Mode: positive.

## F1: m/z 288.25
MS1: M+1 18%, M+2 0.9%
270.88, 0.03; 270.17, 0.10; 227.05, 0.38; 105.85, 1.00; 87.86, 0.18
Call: Tentative composition C16H34NO3+. The call may need more than this one scan. Retention time: 40.8 min. CE 35.

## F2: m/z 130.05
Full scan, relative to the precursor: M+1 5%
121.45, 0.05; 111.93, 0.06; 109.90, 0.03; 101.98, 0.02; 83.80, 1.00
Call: Tentative composition C5H8NO3+. The call may need more than this one scan. Retention time: 40.8 min. CE 35.

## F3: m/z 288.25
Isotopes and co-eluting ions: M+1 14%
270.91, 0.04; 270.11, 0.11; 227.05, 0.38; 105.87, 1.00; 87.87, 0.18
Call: Tentative composition C16H34NO3+. The call may need more than this one scan. Retention time: 40.8 min. CE 35.

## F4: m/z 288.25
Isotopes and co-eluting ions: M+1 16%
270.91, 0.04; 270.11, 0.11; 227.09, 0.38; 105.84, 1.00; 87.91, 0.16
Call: Tentative composition C16H34NO3+. The call may need more than this one scan. Retention time: 40.8 min. CE 35.

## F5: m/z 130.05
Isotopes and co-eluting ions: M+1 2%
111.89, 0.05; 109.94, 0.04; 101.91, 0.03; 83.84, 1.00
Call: Tentative composition C5H8NO3+. The call may need more than this one scan. Retention time: 40.8 min. CE 35.

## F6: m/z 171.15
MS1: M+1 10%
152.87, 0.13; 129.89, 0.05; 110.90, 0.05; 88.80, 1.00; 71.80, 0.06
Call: Tentative composition C9H19N2O+. The call may need more than this one scan. Retention time: 40.9 min. CE 35.

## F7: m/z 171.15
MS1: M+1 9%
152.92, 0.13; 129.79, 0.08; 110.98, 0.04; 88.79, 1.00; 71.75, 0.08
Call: Tentative composition C9H19N2O+. The call may need more than this one scan. Retention time: 41.0 min. CE 35.

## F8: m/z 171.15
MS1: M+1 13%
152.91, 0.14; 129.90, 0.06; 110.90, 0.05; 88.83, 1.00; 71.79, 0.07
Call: Tentative composition C9H19N2O+. The call may need more than this one scan. Retention time: 41.0 min. CE 35.

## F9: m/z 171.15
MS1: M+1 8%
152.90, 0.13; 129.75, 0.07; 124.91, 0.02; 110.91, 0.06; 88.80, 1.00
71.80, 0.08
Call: Tentative composition C9H19N2O+. The call may need more than this one scan. Retention time: 41.0 min. CE 35.

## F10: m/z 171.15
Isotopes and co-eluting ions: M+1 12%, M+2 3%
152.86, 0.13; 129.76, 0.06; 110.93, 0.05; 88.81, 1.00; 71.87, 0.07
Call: Tentative composition C9H19N2O+. The call may need more than this one scan. Retention time: 41.1 min. CE 35.

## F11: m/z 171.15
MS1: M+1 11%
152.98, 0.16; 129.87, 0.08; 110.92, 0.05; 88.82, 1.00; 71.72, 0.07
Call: Tentative composition C9H19N2O+. The call may need more than this one scan. Retention time: 41.1 min. CE 35.

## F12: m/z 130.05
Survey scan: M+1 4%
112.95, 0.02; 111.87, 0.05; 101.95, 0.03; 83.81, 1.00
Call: Tentative composition C5H8NO3+. The call may need more than this one scan. Retention time: 41.1 min. CE 35.

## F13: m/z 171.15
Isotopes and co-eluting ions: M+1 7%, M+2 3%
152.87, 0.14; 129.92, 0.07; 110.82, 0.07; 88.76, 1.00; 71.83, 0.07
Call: Tentative composition C9H19N2O+. The call may need more than this one scan. Retention time: 41.1 min. CE 35.

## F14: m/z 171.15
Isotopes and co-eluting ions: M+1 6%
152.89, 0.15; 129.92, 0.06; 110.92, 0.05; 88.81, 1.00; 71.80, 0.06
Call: Tentative composition C9H19N2O+. The call may need more than this one scan. Retention time: 41.2 min. CE 35.

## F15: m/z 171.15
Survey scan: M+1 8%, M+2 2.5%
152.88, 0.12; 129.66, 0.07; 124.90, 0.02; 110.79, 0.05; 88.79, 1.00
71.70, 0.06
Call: Tentative composition C9H19N2O+. The call may need more than this one scan. Retention time: 41.2 min. CE 35.

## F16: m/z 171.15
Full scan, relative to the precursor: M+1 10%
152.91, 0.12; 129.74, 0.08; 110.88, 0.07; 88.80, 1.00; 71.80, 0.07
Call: Tentative composition C9H19N2O+. The call may need more than this one scan. Retention time: 41.3 min. CE 35.

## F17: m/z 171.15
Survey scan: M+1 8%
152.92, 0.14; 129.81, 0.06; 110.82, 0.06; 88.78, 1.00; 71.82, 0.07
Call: Tentative composition C9H19N2O+. The call may need more than this one scan. Retention time: 41.3 min. CE 35.

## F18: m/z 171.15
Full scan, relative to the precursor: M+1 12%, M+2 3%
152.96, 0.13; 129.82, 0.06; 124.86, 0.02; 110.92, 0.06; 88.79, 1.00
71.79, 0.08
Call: Tentative composition C9H19N2O+. The call may need more than this one scan. Retention time: 41.4 min. CE 35.

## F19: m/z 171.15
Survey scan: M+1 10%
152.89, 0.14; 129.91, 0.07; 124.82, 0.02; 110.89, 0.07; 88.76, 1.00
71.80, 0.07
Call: Tentative composition C9H19N2O+. The call may need more than this one scan. Retention time: 41.4 min. CE 35.

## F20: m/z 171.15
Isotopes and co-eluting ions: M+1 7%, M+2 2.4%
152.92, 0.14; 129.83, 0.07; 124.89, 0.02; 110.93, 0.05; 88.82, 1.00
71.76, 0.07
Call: Tentative composition C9H19N2O+. The call may need more than this one scan. Retention time: 41.4 min. CE 35.

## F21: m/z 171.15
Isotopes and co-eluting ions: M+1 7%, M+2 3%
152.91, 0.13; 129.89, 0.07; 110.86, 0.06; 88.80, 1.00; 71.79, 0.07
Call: Tentative composition C9H19N2O+. The call may need more than this one scan. Retention time: 41.5 min. CE 35.

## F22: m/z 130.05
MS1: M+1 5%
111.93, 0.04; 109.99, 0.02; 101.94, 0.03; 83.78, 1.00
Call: Tentative composition C5H8NO3+. The call may need more than this one scan. Retention time: 41.5 min. CE 35.

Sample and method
Source given for the study: Solanum lycopersicum
Mass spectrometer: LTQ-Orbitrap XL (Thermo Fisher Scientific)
Sample: tissue: fruit; dev stage: stage 1 fruit; organism: Solanum lycopersicum; isolate: KTP001
Project: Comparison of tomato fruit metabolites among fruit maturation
